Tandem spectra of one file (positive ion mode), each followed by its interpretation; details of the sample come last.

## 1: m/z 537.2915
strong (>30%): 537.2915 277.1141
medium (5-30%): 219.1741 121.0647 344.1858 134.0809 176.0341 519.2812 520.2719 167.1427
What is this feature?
Neutral losses: H2O to 519.2812. Candidate ion formulas, none certain: C26H41N4O8+ (score 0.56, explains 88%). Top candidate: [M+H]+ of C26H40N4O8. Under C26H41N4O8+: peaks explained: 519.2812 C26H39N4O7+, 344.1858 C20H26NO4+, 277.1141 C9H17N4O6+, 219.1741 C15H23O+, 176.0341 C9H6NO3+, 167.1427 C11H19O+, 134.0809 C5H12NO3+, 121.0647 C8H9O+. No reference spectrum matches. Observed at 506 s.

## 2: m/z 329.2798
strong (>30%): 329.2801 [C18H37N2O3+ (precursor)] 84.0809 [C5H10N+] 130.0865 [C6H12NO2+ loss of C12H25NO]
medium (5-30%): 129.1024 [C6H13N2O+] 147.1132 [C6H15N2O2+ loss of C12H22O]
weak (<5%): 85.0846 95.0859 [C7H11+]
What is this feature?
[M+H]+ of C18H36N2O3; a weak lead is Lauroyl Lysine, CCCCCCCCCCCC(=O)NCCCCC(N)C(=O)O or something close to it. Likely class: Carboxylic acids and derivatives. (p = 0.63). Observed at 526 s.
Chance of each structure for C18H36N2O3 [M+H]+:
- Lauroyl Lysine, CCCCCCCCCCCC(=O)NCCCCC(N)C(=O)O 0.63
- Lys-C12:0, CCCCCCCCCCCC(=O)NC(CCCCN)C(=O)O 0.10
- none of these 0.27

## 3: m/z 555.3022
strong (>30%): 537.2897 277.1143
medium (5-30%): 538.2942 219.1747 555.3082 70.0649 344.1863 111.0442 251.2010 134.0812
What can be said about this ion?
Fragments with one fitting formula: 134.0812 C5H12NO3+, 111.0442 C6H7O2+, 70.0649 C4H8N+. No formula scored well. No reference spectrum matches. Observed at 497 s.

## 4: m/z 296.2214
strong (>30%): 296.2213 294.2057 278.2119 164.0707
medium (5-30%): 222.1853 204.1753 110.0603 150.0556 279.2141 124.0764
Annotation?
Ion C17H30NO3+, likely [M+H]+ of C17H29NO3; structure open. Observed at 504 s.

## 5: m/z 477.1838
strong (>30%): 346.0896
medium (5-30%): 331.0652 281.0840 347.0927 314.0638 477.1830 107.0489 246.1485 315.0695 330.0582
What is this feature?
Fragments with one fitting formula: 107.0489 C7H7O+. No formula scored well. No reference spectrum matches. Observed at 521 s.

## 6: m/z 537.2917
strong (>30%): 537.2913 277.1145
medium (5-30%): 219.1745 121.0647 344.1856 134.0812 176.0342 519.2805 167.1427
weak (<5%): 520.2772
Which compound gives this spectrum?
Neutral losses: H2O to 519.2805. Fragments with one fitting formula: 167.1427 C11H19O+, 134.0812 C5H12NO3+, 121.0647 C8H9O+. Candidate ion formulas, none certain: C26H41N4O8+ (score 0.31, explains 96%). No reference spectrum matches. Observed at 505 s.

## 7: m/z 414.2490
strong (>30%): 295.1908 [C17H27O4+ loss of C4H9NO3] 414.2479 [C21H36NO7+ (precursor)] 135.0801 [C9H11O+] 197.0804 [C10H13O4+]
medium (5-30%): 167.1437 [C11H19O+] 368.2429 [C20H34NO5+ loss of CH2O2] 296.1933 179.0704 [C10H11O3+] 83.0853 [C6H11+] 107.0493 [C7H7O+]
Annotation?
Ion C21H36NO7+, likely [M+H]+ of C21H35NO7; structure open. (p = 0.77). Observed at 494 s.

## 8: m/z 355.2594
strong (>30%): 355.2607 [C19H35N2O4+ (precursor)] 84.0809 [C5H10N+] 147.1127 [C6H15N2O2+] 130.0866 [C6H12NO2+]
medium (5-30%): 292.2269 [C18H30NO2+ loss of CH5NO2] 209.1542 [C13H21O2+ loss of C6H14N2O2] 125.0601 [C7H9O2+] 167.1428 [C11H19O+ loss of C8H16N2O3] 85.0848 111.0437 [C6H7O2+]
What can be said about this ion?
Ion C19H35N2O4+, likely [M+H]+ of C19H34N2O4; structure open. (p = 0.85). Observed at 487 s.

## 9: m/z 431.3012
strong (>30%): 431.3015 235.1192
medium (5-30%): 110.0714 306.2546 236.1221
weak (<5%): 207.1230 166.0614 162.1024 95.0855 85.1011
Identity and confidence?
Fragments with one fitting formula: 162.1024 C9H12N3+, 110.0714 C5H8N3+, 95.0855 C7H11+. Commonly read as 110.0714 (histidine immonium), though other structures fit. Candidate ion formulas, none certain: C24H39N4O3+ (score 0.35, explains 79%). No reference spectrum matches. Observed at 523 s.

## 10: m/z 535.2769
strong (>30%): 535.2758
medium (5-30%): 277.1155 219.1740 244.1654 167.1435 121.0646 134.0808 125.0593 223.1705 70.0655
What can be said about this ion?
Fragments with one fitting formula: 167.1435 C11H19O+, 134.0808 C5H12NO3+, 125.0593 C7H9O2+, 121.0646 C8H9O+, 70.0655 C4H8N+. Commonly read as 70.0655 (proline immonium), though other structures fit. Candidate ion formulas, none certain: C26H39N4O8+ (score 0.09, explains 87%). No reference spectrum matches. Observed at 515 s.

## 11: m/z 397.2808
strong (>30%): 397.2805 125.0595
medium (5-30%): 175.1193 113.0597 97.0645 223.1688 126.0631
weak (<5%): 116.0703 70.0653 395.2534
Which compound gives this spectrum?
Fragments with one fitting formula: 125.0595 C7H9O2+, 116.0703 C5H10NO2+, 113.0597 C6H9O2+, 97.0645 C6H9O+, 70.0653 C4H8N+. Candidate ion formulas, none certain: C20H37N4O4+ (score 0.29, explains 85%). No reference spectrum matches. Observed at 512 s.

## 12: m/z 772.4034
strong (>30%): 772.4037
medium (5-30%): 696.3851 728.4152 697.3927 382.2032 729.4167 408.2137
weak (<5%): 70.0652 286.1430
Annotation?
Neutral losses: CO2 to 728.4152. Fragments with one fitting formula: 70.0652 C4H8N+. Commonly read as 70.0652 (proline immonium), though other structures fit. No formula scored well. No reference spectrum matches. Observed at 525 s.

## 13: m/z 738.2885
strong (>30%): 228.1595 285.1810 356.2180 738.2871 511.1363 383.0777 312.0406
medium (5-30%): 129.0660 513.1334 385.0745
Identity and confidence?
Fragments with one fitting formula: 129.0660 C5H9N2O2+. Candidate ion formulas, none certain: C38H48N3O8S2+ (score 0.11, explains 100%). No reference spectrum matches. Observed at 515 s.

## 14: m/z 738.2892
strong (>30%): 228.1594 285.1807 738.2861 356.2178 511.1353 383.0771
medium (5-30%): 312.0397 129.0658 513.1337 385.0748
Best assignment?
Fragments with one fitting formula: 129.0658 C5H9N2O2+. No formula scored well. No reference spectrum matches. Observed at 512 s.

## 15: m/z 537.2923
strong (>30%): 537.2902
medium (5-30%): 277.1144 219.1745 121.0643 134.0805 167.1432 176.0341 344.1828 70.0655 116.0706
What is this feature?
Fragments with one fitting formula: 167.1432 C11H19O+, 121.0643 C8H9O+, 116.0706 C5H10NO2+, 70.0655 C4H8N+. Commonly read as 70.0655 (proline immonium), though other structures fit. Candidate ion formulas, none certain: C26H41N4O8+ (score 0.09, explains 85%). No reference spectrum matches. Observed at 498 s.

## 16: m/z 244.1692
strong (>30%): 244.1698 [C16H22NO+ (precursor)] 159.0678 [C10H9NO+•]
medium (5-30%): 120.0804 [C8H10N+ loss of C8H12O] 172.0768 160.0704
Best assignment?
Tentatively HHQ, CCCCCCCc1cc(=O)c2ccccc2[nH]1 (C16H21NO, [M+H]+). Likely class: Quinolines and derivatives. (p = 0.67). Observed at 524 s.
Chance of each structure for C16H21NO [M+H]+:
- HHQ, CCCCCCCc1cc(=O)c2ccccc2[nH]1 0.67
- 2-(5-methylhexyl)-1H-quinolin-4-one, CC(C)CCCCc1cc(=O)c2ccccc2[nH]1 0.23
- none of these 0.10

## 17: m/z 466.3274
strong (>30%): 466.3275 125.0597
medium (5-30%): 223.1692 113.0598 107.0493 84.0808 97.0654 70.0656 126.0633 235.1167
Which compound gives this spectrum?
Candidate ion formulas, none certain: C25H44N3O5+ (score 0.63, explains 84%); C23H49NO6P+ (score 0.11, explains 79%). Top candidate: [M+H]+ of C25H43N3O5. Under C25H44N3O5+: peaks explained: 223.1692 C14H23O2+, 125.0597 C7H9O2+, 113.0598 C6H9O2+, 107.0493 C7H7O+, 97.0654 C6H9O+, 84.0808 C5H10N+, 70.0656 C4H8N+. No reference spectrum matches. Observed at 510 s.

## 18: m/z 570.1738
strong (>30%): 570.1737 [C23H37N3NaO6S3+ (precursor)]
weak (<5%): 303.1133 524.1846 [C22H35N3NaO6S2+ loss of CH2S] 70.0647 [C4H8N+] 504.2157 508.1743 [C22H35N3NaO3S3+ loss of CH2O3] 116.0709 [C5H10NO2+] 223.0513
What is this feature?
[M+Na]+ of C23H37N3O6S3; probably Burkholdac B, CCC(C)C1NC(=O)C2CSSCCC=CC(CC(=O)NC(CCSC)C(=O)N2)OC(=O)CC1O or a near isomer. A better scan would help confirm this. (p = 0.76). Observed at 484 s.
Chance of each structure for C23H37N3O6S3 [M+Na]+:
- Burkholdac B, CCC(C)C1NC(=O)C2CSSCCC=CC(CC(=O)NC(CCSC)C(=O)N2)OC(=O)CC1O 0.21
- CSCCC1NC(=O)CC2C=CCCSSCC(NC1=O)C(=O)NC(CC(C)C)C(O)CC(=O)O2 0.08
- none of these 0.71

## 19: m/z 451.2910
strong (>30%): 451.2917 [C23H39N4O5+ (precursor)]
medium (5-30%): 178.0976 [C9H12N3O+] 70.0654 [C4H8N+] 116.0703 [C5H10NO2+] 126.0659 [C5H8N3O+] 167.1435 [C11H19O+] 388.2601 [C22H34N3O3+ loss of CH5NO2]
weak (<5%): 168.0760 [C7H10N3O2+] 196.1081 [C9H14N3O2+] 206.0926 [C10H12N3O2+]
What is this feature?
Ion formula probably C23H39N4O5+. (p = 0.74). Observed at 477 s.

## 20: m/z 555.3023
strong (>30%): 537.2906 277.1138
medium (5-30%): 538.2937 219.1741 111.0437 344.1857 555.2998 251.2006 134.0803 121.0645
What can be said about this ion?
Fragments with one fitting formula: 121.0645 C8H9O+, 111.0437 C6H7O2+. Candidate ion formulas, none certain: C26H43N4O9+ (score 0.20, explains 67%). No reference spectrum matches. Observed at 498 s.

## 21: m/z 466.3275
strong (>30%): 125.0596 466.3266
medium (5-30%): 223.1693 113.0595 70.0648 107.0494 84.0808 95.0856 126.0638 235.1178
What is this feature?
Fragments with one fitting formula: 125.0596 C7H9O2+, 113.0595 C6H9O2+, 107.0494 C7H7O+, 95.0856 C7H11+, 84.0808 C5H10N+, 70.0648 C4H8N+. Candidate ion formulas, none certain: C25H44N3O5+ (score 0.14, explains 79%). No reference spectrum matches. Observed at 512 s.

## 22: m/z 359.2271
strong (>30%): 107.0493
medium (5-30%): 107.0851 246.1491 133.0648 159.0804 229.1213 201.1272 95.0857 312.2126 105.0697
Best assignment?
Fragments with one fitting formula: 107.0851 C8H11+, 107.0493 C7H7O+, 105.0697 C8H9+, 95.0857 C7H11+. No formula scored well. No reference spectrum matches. Observed at 500 s.

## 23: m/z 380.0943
strong (>30%): 362.0843 [C21H16NO3S+ loss of H2O]
medium (5-30%): 319.0645 302.0627 [C19H12NOS+ loss of C2H6O3] 318.0584 [C19H12NO2S+ loss of C2H6O2] 363.0880 334.0893 [C20H16NO2S+ loss of CH2O2] 257.0838 [C18H11NO+•] 303.0720 330.0601 296.0728
What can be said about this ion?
Ion C21H18NO4S+, likely [M+H]+ of C21H17NO4S; structure open. (p = 0.86). Observed at 492 s.

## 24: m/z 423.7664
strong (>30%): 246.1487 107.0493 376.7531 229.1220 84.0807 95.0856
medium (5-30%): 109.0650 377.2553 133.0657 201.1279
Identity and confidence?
Fragments with one fitting formula: 109.0650 C7H9O+, 107.0493 C7H7O+, 95.0856 C7H11+, 84.0807 C5H10N+. Commonly read as 84.0807 (lysine or pipecolate immonium), though other structures fit. No formula scored well. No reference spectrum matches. Observed at 481 s.

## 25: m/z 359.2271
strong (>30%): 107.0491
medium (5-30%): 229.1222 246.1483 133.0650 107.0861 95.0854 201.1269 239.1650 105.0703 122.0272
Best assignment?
Fragments with one fitting formula: 107.0491 C7H7O+, 105.0703 C8H9+, 95.0854 C7H11+. No formula scored well. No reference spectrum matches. Observed at 509 s.

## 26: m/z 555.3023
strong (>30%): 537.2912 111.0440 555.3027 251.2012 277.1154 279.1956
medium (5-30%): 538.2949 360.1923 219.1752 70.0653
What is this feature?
Neutral losses: H2O to 537.2912. Fragments with one fitting formula: 111.0440 C6H7O2+, 70.0653 C4H8N+. Commonly read as 70.0653 (proline immonium), though other structures fit. No formula scored well. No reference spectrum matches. Observed at 518 s.

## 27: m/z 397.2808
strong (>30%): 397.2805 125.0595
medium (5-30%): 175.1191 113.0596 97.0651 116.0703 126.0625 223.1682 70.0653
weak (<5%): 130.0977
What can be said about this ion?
Fragments with one fitting formula: 125.0595 C7H9O2+, 116.0703 C5H10NO2+, 113.0596 C6H9O2+, 97.0651 C6H9O+, 70.0653 C4H8N+. Candidate ion formulas, none certain: C20H37N4O4+ (score 0.24, explains 84%). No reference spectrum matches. Observed at 515 s.

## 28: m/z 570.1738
strong (>30%): 570.1735 [C23H37N3NaO6S3+ (precursor)]
weak (<5%): 303.1132 70.0649 [C4H8N+] 524.1847 [C22H35N3NaO6S2+ loss of CH2S] 504.2159 508.1728 [C22H35N3NaO3S3+ loss of CH2O3] 107.0497 [C7H7O+] 116.0705 [C5H10NO2+] 223.0517
What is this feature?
[M+Na]+ of C23H37N3O6S3; probably Burkholdac B, CCC(C)C1NC(=O)C2CSSCCC=CC(CC(=O)NC(CCSC)C(=O)N2)OC(=O)CC1O or a near isomer. A better scan would help confirm this. (p = 0.76). Observed at 486 s.
Chance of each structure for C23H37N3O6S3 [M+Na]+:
- Burkholdac B, CCC(C)C1NC(=O)C2CSSCCC=CC(CC(=O)NC(CCSC)C(=O)N2)OC(=O)CC1O 0.21
- CSCCC1NC(=O)CC2C=CCCSSCC(NC1=O)C(=O)NC(CC(C)C)C(O)CC(=O)O2 0.08
- none of these 0.71

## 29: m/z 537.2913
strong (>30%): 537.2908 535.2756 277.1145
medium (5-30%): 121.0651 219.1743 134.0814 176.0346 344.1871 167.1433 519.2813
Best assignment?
Neutral losses: H2O to 519.2813. Fragments with one fitting formula: 167.1433 C11H19O+, 134.0814 C5H12NO3+, 121.0651 C8H9O+. Candidate ion formulas, none certain: C26H41N4O8+ (score 0.47, explains 94%). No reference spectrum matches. Observed at 520 s.

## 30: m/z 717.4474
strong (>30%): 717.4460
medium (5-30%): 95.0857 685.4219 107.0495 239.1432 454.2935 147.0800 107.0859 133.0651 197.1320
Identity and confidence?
Neutral losses: CH4O to 685.4219. Fragments with one fitting formula: 147.0800 C10H11O+, 107.0859 C8H11+, 107.0495 C7H7O+, 95.0857 C7H11+. No formula scored well. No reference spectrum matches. Observed at 508 s.

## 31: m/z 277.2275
strong (>30%): 262.2173 277.2272 [C17H29N2O+ (precursor)] 149.0836 [C9H11NO+•]
medium (5-30%): 148.0753 [C9H10NO+ loss of C8H19N] 147.0913 [C9H11N2+ loss of C8H18O] 165.1024 [C9H13N2O+ loss of C8H16] 166.1087 150.0912 [C9H12NO+ loss of C8H17N] 167.0933 133.0756 [C8H9N2+ loss of C9H20O]
What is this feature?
Ion formula probably C17H29N2O+. A better scan would help confirm this. (p = 0.90). Observed at 505 s.

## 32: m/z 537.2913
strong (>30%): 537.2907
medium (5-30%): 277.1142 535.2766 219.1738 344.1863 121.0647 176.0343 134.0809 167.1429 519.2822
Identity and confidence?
Neutral losses: H2O to 519.2822. Fragments with one fitting formula: 167.1429 C11H19O+, 134.0809 C5H12NO3+, 121.0647 C8H9O+. Candidate ion formulas, none certain: C26H41N4O8+ (score 0.45, explains 92%). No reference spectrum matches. Observed at 518 s.

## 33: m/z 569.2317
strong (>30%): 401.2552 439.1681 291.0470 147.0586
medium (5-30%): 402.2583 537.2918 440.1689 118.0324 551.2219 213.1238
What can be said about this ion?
Neutral losses: H2O to 551.2219. No formula scored well. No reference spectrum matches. Observed at 511 s.

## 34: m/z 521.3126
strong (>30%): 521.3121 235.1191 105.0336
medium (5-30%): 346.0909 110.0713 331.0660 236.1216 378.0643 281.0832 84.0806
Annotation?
Fragments with one fitting formula: 110.0713 C5H8N3+, 84.0806 C5H10N+. Commonly read as 110.0713 (histidine immonium), though other structures fit. No formula scored well. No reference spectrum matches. Observed at 523 s.

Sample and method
Organism or sample type: Burkholderia
Instrument: impact
Preparation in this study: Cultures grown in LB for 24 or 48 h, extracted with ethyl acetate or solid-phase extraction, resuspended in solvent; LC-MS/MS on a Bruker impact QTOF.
Run details: strain: Burkholderia multivorans CF-1; extract: solid-phase extraction; medium: LB; time: 24 h
Study: Burkholderia trimethoprim LB
Keywords: Burkholderia, Trimethoprim
